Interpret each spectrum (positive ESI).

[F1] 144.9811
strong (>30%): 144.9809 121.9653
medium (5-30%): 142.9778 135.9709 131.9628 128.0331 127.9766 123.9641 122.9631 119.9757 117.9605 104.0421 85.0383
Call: Reads as inorganic or metal-containing ion. This scan alone may not settle the call. RT 10.0 min.

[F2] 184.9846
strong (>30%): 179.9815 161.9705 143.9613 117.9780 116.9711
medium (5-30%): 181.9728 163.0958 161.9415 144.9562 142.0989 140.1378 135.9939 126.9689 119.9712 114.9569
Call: Reads as inorganic or metal-containing ion. RT 12.4 min.

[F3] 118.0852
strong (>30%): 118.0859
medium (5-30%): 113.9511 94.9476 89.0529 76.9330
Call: Best ion formula, uncertain: C5H12NO2+. This scan alone may not settle the call. RT 10.9 min.

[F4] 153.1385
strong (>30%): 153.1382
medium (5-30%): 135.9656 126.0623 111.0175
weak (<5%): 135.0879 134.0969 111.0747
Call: Best ion formula, uncertain: C9H17N2+. RT 12.1 min.

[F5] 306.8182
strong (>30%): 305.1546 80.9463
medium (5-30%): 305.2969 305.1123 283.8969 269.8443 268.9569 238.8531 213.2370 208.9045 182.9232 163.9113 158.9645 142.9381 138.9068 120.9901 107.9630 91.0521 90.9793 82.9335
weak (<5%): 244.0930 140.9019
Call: Reads as inorganic or metal-containing ion. This scan alone may not settle the call. RT 12.3 min.

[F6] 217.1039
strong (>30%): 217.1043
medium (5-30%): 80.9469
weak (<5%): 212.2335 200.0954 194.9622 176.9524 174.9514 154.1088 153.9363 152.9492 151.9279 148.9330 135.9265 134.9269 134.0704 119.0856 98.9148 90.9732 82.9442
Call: Reads as inorganic or metal-containing ion. This scan alone may not settle the call. RT 12.4 min.

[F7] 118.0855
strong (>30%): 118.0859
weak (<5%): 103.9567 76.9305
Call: Best ion formula, uncertain: C5H12NO2+. This scan alone may not settle the call. RT 9.8 min.

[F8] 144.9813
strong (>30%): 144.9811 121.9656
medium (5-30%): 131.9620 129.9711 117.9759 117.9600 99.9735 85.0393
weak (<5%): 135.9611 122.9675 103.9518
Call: Reads as inorganic or metal-containing ion. RT 10.6 min.

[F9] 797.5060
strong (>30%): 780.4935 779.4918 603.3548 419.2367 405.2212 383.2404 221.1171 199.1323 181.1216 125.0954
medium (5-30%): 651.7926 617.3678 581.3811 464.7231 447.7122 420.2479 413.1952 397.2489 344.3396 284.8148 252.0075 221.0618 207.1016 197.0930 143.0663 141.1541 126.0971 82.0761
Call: Losses from the precursor: H2O to 779.4918. No confident formula. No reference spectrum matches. RT 9.9 min.

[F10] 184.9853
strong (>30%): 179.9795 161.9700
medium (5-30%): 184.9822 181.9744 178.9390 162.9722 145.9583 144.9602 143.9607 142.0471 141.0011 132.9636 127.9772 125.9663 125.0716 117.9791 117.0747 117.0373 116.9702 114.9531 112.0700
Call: Reads as inorganic or metal-containing ion. RT 11.3 min.

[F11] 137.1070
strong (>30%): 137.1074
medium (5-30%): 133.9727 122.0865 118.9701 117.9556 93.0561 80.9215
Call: Best ion formula, uncertain: C8H13N2+. RT 12.6 min.

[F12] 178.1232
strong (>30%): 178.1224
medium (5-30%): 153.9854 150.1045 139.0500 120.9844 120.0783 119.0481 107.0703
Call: Best ion formula, uncertain: C11H16NO+. RT 11.3 min.

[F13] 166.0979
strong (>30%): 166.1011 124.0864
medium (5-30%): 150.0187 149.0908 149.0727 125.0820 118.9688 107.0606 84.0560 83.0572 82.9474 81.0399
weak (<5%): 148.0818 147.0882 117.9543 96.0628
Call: Losses from the precursor: C2H2O to 124.0864. No confident formula. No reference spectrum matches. RT 12.5 min.

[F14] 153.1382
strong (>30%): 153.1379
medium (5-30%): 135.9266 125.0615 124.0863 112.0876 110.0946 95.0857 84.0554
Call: Best ion formula, uncertain: C9H17N2+. RT 11.0 min.

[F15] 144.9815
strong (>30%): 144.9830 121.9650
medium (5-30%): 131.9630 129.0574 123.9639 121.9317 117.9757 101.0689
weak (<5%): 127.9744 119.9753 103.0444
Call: Reads as inorganic or metal-containing ion. RT 12.2 min.

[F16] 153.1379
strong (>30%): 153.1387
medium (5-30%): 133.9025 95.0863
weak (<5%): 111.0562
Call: Best ion formula, uncertain: C9H17N2+. RT 11.6 min.

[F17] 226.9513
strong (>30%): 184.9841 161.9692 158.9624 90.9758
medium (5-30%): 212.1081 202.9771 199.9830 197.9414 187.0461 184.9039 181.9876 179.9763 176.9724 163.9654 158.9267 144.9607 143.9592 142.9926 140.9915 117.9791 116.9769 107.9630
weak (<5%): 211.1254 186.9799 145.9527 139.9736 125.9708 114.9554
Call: Reads as inorganic or metal-containing ion. RT 12.6 min.

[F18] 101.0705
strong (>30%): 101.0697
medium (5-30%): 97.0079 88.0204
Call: Best ion formula, uncertain: C4H9N2O+. This scan alone may not settle the call. RT 9.6 min.

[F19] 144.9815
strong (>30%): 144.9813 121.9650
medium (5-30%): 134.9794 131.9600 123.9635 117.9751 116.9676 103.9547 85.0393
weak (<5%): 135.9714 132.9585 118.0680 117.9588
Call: Reads as inorganic or metal-containing ion. This scan alone may not settle the call. RT 11.6 min.

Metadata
Species: Mus musculus
Instrument: Bruker impact HD (Q-TOF)
Study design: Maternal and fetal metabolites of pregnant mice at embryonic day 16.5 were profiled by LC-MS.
Run details: time: embryonic day 16.5
Project: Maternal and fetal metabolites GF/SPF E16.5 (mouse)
Tags: Fetomaternal, Germ-Free, Pregnancy, Microbiome
